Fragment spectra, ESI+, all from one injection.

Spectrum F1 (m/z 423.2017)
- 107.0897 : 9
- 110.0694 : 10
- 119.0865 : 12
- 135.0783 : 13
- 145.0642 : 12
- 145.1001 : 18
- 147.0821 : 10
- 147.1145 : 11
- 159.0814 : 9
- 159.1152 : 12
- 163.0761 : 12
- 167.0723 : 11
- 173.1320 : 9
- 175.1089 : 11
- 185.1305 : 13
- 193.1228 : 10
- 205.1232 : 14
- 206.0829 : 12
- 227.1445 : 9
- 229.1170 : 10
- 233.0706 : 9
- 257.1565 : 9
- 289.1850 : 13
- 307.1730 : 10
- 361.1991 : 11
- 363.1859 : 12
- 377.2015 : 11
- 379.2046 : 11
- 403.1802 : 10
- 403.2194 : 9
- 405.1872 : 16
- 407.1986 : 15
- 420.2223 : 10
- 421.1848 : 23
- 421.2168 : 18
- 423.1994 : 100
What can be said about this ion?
Best ion formula, uncertain: C22H31O8+. RT = 3.7 min

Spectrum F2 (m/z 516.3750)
- 109.0664 : 3
- 123.0803 : 2
- 135.0789 : 3
- 171.1501 : 50
- 172.1503 : 4
- 189.0901 : 3
- 191.1034 : 3
- 197.1332 : 3
- 199.1445 : 100 [C10H19N2O2+]
- 200.1453 : 8
- 201.1592 : 15 [C10H21N2O2+]
- 203.1069 : 4 [C13H15O2+]
- 209.1121 : 2
- 231.1394 : 2
- 253.1911 : 2
- 298.2133 : 17 [C15H28N3O3+]
- 299.2156 : 2
- 300.2242 : 4
- 397.2769 : 2
- 480.3566 : 3
- 498.3597 : 2
Which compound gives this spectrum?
Best ion formula, uncertain: C25H50N5O6+. This ion alone may not settle the call. RT = 3.7 min

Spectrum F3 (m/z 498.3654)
- 131.0873 : 2
- 135.0848 : 3
- 171.1486 : 65 [C9H19N2O+]
- 172.1533 : 14
- 173.0938 : 2
- 183.1149 : 2
- 185.1317 : 2
- 191.1077 : 2
- 193.1235 : 2
- 199.1438 : 100 [C10H19N2O2+]
- 200.1470 : 12
- 201.1586 : 21
- 202.1594 : 2
- 219.1015 : 2
- 233.1192 : 2
- 253.1925 : 4
- 269.1534 : 3
- 298.2132 : 12 [C15H28N3O3+]
- 300.2255 : 3
- 397.2871 : 2
- 495.2427 : 3
Annotation?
C25H48N5O5+; most likely C25H47N5O5 as [M+H]+. No structure assigned. RT = 3.7 min.
Possible structures for C25H47N5O5 [M+H]+ (probability): 12% CC(C)C(C=O)NC(=O)C(NC(=O)C(NC(=O)C(NC(=O)C(N)C(C)C)C(C)C)C(C)C)C(C)C (in silico); 88% other

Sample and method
Organism or sample type: Atta texana
Mass spectrometer: maXis
Extract: dichloromethane-methanol (2:1)
Setting: trash location TB
Material: ant trash material
Method: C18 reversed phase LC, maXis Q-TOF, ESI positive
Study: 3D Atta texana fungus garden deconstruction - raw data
Keywords: Atta texana, Fungus-growing Atta texana
Repository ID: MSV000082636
